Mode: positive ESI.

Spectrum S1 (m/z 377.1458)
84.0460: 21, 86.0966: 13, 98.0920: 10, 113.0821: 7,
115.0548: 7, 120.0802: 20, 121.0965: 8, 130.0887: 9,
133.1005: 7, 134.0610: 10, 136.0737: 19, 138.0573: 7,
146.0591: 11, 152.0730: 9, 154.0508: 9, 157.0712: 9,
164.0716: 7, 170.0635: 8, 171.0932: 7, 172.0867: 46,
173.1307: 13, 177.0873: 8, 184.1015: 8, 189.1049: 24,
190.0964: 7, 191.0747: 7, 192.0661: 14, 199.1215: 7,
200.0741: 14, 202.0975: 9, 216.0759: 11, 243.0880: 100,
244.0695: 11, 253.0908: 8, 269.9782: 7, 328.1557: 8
[M+H]+ of C17H20N4O6; best candidate, uncertain: Riboflavin, Cc1cc2nc3c(=O)[nH]c(=O)nc-3n(CC(O)C(O)C(O)CO)c2cc1C. Likely class: Pteridines and derivatives. Estimated probability 0.56. Retention time: 190 s.
Chance of each structure for C17H20N4O6 [M+H]+: Riboflavin, Cc1cc2nc3c(=O)[nH]c(=O)nc-3n(CC(O)C(O)C(O)CO)c2cc1C (0.56); Cc1ccc2c(nc3c(=O)[nH]c(=O)nc-3n2CC(O)C(O)C(O)CO)c1C (0.09); not listed (0.35)
Peak formulas, by exact mass: 244.0695 C9H12N2O6+•; 243.0880 C12H11N4O2+; 216.0759 C11H10N3O2+; 202.0975 C11H12N3O+; 192.0661 C10H10NO3+; 190.0964 C10H12N3O+; 177.0873 C6H13N2O4+; 172.0867 C10H10N3+; 157.0712 C5H9N4O2+; 146.0591 C9H8NO+; 133.1005 C10H13+; 121.0965 C4H13N2O2+; 120.0802 C8H10N+; 115.0548 C9H7+; 113.0821 C4H9N4+; 86.0966 C5H12N+

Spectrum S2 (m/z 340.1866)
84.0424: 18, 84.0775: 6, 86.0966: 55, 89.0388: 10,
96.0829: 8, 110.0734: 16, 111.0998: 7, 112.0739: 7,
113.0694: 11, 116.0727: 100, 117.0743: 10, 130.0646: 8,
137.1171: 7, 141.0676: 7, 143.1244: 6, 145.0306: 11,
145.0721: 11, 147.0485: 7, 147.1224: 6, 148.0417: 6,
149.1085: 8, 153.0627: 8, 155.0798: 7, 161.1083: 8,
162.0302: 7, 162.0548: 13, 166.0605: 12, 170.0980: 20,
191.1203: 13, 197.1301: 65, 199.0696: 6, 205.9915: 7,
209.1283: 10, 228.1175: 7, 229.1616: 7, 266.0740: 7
Likely formula C16H25N3O5 ([M+H]+, ion C16H26N3O5+). Retention time: 205 s.

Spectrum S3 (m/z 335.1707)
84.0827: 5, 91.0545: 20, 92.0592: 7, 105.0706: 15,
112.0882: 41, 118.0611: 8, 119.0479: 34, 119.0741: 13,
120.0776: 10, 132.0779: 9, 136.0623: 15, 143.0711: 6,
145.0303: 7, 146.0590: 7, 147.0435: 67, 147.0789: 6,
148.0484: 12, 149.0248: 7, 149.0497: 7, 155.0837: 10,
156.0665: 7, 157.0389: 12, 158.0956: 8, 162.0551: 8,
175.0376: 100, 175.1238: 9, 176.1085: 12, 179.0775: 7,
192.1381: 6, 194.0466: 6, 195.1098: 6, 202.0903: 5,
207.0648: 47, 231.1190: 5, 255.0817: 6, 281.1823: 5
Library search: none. Formula: undetermined. By mass alone: 158.0956 C11H12N+, 91.0545 C7H7+. Retention time: 213 s.

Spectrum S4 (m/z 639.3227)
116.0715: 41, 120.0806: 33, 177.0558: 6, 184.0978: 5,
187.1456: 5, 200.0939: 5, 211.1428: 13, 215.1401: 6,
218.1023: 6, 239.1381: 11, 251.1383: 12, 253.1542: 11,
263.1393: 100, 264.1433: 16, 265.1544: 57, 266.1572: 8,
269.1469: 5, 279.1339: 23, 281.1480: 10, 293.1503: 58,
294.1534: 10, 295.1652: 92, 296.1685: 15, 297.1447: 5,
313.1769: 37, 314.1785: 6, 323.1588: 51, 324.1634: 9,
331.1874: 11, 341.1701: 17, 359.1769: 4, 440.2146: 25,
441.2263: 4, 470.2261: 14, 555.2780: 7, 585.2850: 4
Best ion formula, uncertain: C30H47N4O11+. Estimated probability 0.64. Retention time: 210 s.
Chance of each structure for C30H46N4O11 [M+H]+: CC(C)CC(NC(=O)C(NCC(=O)C(O)C(O)C(O)CO)C(C)O)C(=O)NC(Cc1ccccc1)C(=O)N1CCCC1C(=O)O (in silico) (0.14); not listed (0.86)
Peak formulas, by exact mass: 470.2261 C22H34N2O9+•; 441.2263 C26H33O6+; 440.2146 C21H32N2O8+•; 359.1769 C11H27N4O9+; 341.1701 C16H25N2O6+; 331.1874 C18H25N3O3+•; 323.1588 C16H23N2O5+; 313.1769 C18H23N3O2+•; 297.1447 C14H21N2O5+; 295.1652 C15H23N2O4+; 281.1480 C14H21N2O4+; 279.1339 C14H19N2O4+; 265.1544 C14H21N2O3+; 263.1393 C14H19N2O3+; 253.1542 C13H21N2O3+; 251.1383 C13H19N2O3+; 239.1381 C12H19N2O3+; 218.1023 C9H16NO5+; 211.1428 C11H19N2O2+; 120.0806 C8H10N+

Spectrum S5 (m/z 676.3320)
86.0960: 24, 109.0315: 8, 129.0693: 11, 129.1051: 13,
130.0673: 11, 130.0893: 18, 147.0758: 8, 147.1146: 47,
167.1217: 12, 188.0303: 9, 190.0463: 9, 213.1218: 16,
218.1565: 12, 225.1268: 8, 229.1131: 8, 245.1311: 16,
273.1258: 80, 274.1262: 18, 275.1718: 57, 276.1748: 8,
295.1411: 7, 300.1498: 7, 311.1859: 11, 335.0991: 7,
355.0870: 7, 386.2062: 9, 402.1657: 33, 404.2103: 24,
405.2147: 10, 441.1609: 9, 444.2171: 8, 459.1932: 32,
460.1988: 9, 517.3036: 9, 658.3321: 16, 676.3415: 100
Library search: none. Formula: undetermined. By mass alone: 147.0758 C5H11N2O3+, 129.0693 C10H9+, 86.0960 C5H12N+. Retention time: 197 s.

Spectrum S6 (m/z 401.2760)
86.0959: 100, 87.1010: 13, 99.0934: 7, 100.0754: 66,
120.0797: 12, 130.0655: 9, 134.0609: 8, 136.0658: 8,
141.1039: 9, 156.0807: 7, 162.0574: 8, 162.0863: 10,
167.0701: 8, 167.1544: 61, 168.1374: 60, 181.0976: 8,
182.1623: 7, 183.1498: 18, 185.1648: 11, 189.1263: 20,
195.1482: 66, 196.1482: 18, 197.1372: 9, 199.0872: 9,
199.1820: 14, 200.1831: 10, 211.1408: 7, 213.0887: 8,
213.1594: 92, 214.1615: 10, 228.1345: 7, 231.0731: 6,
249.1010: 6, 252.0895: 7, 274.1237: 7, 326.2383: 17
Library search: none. Tentative formulas, best first: C19H37N4O5+, score 0.18. By mass alone: 167.1544 C10H19N2+, 156.0807 C11H10N+, 130.0655 C9H8N+, 100.0754 C5H10NO+, 86.0959 C5H12N+. Retention time: 194 s.

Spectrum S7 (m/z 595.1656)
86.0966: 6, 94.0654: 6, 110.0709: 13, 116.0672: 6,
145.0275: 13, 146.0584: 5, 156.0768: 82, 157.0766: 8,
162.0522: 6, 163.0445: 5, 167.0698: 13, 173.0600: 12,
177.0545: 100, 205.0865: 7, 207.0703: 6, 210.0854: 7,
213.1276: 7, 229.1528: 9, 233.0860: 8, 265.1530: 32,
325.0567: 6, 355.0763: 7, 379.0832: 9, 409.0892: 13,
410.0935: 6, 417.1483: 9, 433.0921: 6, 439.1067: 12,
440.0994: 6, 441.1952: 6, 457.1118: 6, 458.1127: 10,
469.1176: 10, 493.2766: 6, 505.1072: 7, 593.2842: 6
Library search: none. Formula: undetermined. By mass alone: 110.0709 C5H8N3+, 94.0654 C6H8N+, 86.0966 C5H12N+. Retention time: 206 s.

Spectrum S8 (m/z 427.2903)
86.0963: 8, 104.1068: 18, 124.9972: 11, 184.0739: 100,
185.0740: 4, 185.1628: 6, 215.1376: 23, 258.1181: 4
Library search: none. Formula: undetermined. By mass alone: 104.1068 C5H14NO+, 86.0963 C5H12N+. Retention time: 199 s.

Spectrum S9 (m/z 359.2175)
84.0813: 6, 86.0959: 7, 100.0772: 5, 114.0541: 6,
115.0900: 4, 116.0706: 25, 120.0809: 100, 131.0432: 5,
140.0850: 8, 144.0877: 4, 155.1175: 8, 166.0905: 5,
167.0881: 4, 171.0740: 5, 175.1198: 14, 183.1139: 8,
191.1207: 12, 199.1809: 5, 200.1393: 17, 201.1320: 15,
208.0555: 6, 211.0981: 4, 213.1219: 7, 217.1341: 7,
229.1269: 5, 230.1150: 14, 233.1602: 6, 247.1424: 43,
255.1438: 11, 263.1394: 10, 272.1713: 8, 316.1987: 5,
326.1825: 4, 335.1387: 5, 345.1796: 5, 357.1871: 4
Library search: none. Formula: undetermined. By mass alone: 155.1175 C8H15N2O+, 120.0809 C8H10N+, 116.0706 C5H10NO2+, 114.0541 C5H8NO2+, 86.0959 C5H12N+, 84.0813 C5H10N+. Retention time: 203 s.

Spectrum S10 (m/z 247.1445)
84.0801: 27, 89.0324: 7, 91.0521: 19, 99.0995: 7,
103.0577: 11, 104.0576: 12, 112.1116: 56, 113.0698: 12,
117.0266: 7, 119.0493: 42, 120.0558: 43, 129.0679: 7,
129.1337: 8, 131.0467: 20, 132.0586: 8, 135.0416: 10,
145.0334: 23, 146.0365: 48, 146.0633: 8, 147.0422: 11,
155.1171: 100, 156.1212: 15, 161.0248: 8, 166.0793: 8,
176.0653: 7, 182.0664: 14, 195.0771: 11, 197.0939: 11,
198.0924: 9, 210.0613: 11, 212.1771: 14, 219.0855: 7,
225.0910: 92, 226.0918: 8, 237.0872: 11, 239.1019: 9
Best ion formula, uncertain: C14H19N2O2+. Estimated probability 0.51. Retention time: 201 s.
Peak formulas, by exact mass: 155.1171 C8H15N2O+ (loss of C6H4O); 146.0365 C9H6O2+•; 120.0558 C8H8O+•; 119.0493 C8H7O+; 113.0698 C5H9N2O+; 112.1116 C7H14N+; 84.0801 C5H10N+

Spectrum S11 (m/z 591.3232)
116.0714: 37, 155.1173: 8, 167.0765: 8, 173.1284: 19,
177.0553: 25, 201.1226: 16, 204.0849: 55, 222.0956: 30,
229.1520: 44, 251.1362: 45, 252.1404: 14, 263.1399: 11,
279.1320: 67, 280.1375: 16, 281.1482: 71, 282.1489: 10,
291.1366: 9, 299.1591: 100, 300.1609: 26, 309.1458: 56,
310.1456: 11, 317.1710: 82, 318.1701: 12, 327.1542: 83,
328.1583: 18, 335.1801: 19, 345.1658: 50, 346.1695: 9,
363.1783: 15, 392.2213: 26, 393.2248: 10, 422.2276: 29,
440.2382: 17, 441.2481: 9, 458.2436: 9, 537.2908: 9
Likely formula C26H46N4O11 ([M+H]+, ion C26H47N4O11+). Estimated probability 0.74. Retention time: 213 s.
Peak formulas, by exact mass: 537.2908 C26H41N4O8+ (loss of 3 H2O); 440.2382 C21H34N3O7+; 422.2276 C23H34O7+•; 345.1658 C15H25N2O7+; 335.1801 C14H27N2O7+; 327.1542 C15H23N2O6+; 318.1701 C18H24NO4+; 317.1710 C14H25N2O6+; 310.1456 C22H18N2+•; 309.1458 C18H19N3O2+•; 299.1591 C14H23N2O5+; 291.1366 C20H19O2+; 281.1482 C14H21N2O4+; 201.1226 C9H17N2O3+; 177.0553 C10H9O3+; 173.1284 C8H17N2O2+; 155.1173 C8H15N2O+

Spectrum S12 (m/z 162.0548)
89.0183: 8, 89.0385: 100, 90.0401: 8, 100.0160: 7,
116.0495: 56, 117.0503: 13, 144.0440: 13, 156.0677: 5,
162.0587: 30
Tentatively 2,4-Quinolinediol, Oc1cc(O)c2ccccc2n1 or a related isomer (C9H7NO2, [M+H]+). Likely class: Quinolines and derivatives. Estimated probability 0.65. Retention time: 211 s.
Chance of each structure for C9H7NO2 [M+H]+: 2,4-Quinolinediol, Oc1cc(O)c2ccccc2n1 (0.30); 2,8-Quinolinediol, O=c1ccc2cccc(O)c2[nH]1 (0.04); not listed (0.66)
Peak formulas, by exact mass: 144.0440 C9H6NO+ (loss of H2O); 116.0495 C8H6N+ (loss of CH2O2); 89.0385 C7H5+ (loss of C2H3NO2)

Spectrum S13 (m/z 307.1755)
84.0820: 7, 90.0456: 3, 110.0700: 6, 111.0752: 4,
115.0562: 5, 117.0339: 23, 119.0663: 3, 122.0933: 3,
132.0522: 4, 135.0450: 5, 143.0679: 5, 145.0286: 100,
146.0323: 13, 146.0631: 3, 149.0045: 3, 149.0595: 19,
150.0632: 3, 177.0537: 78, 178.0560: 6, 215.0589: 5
Likely Feruloyl agmatine, COc1cc(C=CC(=O)NCCCCNC(=N)N)ccc1O (C15H22N4O3, [M+H]+). Likely class: Cinnamic acids and derivatives. Estimated probability 0.81. Retention time: 195 s.
Chance of each structure for C15H22N4O3 [M+H]+: Feruloyl agmatine, COc1cc(C=CC(=O)NCCCCNC(=N)N)ccc1O (0.81); not listed (0.19)
Peak formulas, by exact mass: 177.0537 C10H9O3+ feruloyl acylium; 149.0595 C9H9O2+ (*C=Cc1ccc(O)c(OC)c1); 145.0286 C9H5O2+; 117.0339 C8H5O+

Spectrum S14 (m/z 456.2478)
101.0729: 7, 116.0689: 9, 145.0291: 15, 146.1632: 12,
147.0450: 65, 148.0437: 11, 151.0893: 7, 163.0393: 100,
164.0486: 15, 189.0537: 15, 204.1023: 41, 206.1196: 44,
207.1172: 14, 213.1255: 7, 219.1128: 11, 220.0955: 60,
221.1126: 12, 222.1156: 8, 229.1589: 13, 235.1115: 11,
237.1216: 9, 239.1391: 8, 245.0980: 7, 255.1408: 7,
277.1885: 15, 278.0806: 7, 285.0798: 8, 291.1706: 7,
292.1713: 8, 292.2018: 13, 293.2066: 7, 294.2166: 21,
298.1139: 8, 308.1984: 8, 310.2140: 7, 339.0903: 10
Best ion formula, uncertain: C25H34N3O5+. Estimated probability 0.53. Retention time: 211 s.
Peak formulas, by exact mass: 294.2166 C16H28N3O2+; 292.2018 C16H26N3O2+; 291.1706 C16H23N2O3+; 239.1391 C12H19N2O3+; 235.1115 C17H15O+; 229.1589 C16H21O+; 221.1126 C8H17N2O5+; 220.0955 C12H14NO3+; 219.1128 C12H15N2O2+; 207.1172 C16H15+; 204.1023 C12H14NO2+; 189.0537 C11H9O3+; 163.0393 C9H7O3+; 145.0291 C9H5O2+

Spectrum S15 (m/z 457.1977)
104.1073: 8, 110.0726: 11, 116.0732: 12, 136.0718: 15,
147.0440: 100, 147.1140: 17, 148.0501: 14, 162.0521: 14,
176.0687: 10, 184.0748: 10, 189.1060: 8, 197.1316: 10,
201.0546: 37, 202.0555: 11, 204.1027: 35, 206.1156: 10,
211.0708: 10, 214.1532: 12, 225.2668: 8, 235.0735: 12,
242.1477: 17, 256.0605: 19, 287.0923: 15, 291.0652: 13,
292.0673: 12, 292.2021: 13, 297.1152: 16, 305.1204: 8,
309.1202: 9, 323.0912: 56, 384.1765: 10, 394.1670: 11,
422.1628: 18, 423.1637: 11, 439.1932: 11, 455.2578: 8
Best ion formula, uncertain: C24H29N2O7+. Estimated probability 0.53. Retention time: 196 s.
Peak formulas, by exact mass: 323.0912 C19H15O5+; 297.1152 C21H15NO+•; 292.0673 C13H12N2O6+•; 256.0605 C14H10NO4+; 211.0708 C9H11N2O4+; 201.0546 C12H9O3+; 197.1316 C15H17+; 184.0748 C12H10NO+; 147.0440 C9H7O2+; 104.1073 C5H14NO+

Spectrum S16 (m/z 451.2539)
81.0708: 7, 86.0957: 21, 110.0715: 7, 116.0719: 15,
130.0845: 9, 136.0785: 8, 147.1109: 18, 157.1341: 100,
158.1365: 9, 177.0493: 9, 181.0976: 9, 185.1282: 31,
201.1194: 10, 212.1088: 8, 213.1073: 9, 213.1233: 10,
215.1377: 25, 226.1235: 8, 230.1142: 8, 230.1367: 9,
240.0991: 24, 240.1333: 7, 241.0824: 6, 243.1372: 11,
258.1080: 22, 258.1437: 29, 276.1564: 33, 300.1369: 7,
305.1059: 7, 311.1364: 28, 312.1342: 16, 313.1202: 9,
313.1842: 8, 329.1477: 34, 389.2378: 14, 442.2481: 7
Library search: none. Formula: undetermined. By mass alone: 86.0957 C5H12N+. Retention time: 192 s.

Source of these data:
Sample origin: Mus musculus
Instrument: maXis
Preparation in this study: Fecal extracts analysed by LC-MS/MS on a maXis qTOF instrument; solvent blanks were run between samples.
This injection: treatment: antibiotics (ampicillin, vancomycin, neomycin, metronidazole) and bile acid gavage; material: feces; method: maXis qTOF, LC-MS/MS; time: 48 hours
Study: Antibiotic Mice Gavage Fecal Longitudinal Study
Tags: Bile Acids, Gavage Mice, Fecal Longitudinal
